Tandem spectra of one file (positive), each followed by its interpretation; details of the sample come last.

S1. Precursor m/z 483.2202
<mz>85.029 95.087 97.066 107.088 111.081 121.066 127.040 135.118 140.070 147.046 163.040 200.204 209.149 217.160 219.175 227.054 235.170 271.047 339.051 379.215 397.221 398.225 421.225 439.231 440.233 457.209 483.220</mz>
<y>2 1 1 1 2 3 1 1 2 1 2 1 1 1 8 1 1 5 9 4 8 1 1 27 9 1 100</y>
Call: Ion formula probably C22H36NaO10+. Estimated probability 0.56. Observed at 183 s.
Annotated peaks: 483.220: precursor; 439.231: C21H36NaO8+; 397.221: C19H34NaO7+; 235.170: C15H23O2+; 227.054: C10H11O6+; 219.175: C15H23O+; 127.040: C6H7O3+; 111.081: C7H11O+; 97.066: C6H9O+; 85.029: C4H5O2+

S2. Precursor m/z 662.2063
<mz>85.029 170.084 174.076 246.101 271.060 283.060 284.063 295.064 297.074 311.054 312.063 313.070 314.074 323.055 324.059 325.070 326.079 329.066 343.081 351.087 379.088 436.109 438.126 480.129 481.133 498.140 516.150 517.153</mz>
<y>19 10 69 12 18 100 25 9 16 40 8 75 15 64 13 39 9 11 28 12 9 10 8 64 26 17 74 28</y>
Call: C31H36NO15+; most likely C31H35NO15 as [M+H]+. No structure assigned. Estimated probability 0.88. Observed at 185 s.
Annotated peaks: 516.150: C25H26NO11+; 498.140: C25H24NO10+; 480.129: C25H22NO9+; 438.126: C16H24NO13+; 436.109: C16H22NO13+; 379.088: C14H19O12+; 351.087: C20H15O6+; 343.081: C18H15O7+; 329.066: C17H13O7+; 325.070: C18H13O6+; 323.055: C18H11O6+; 313.070: C17H13O6+; 311.054: C17H11O6+; 297.074: C17H13O5+; 295.064: C10H15O10+; 283.060: C16H11O5+; 271.060: C15H11O5+; 174.076: C7H12NO4+; 85.029: C4H5O2+

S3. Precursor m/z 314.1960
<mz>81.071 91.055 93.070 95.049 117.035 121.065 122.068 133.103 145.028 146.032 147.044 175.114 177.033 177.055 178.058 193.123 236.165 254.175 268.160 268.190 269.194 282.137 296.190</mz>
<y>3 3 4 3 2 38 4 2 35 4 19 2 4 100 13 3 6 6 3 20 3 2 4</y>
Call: Ion formula probably C16H28NO5+. A better scan would help confirm this. Estimated probability 0.75. Observed at 186 s.
Annotated peaks: 268.190: C15H26NO3+; 254.175: C14H24NO3+; 236.165: C14H22NO2+; 147.044: C9H7O2+; 145.028: C9H5O2+; 121.065: C8H9O+

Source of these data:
Sample origin: Zea mays
Acquired on: Q-Exactive
Preparation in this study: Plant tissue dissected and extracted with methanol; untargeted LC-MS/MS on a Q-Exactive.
Material: corn plant tissue
Extract: methanol
Treatment: untreated control
Dataset: Corn-Bacillus Interaction V
Accession: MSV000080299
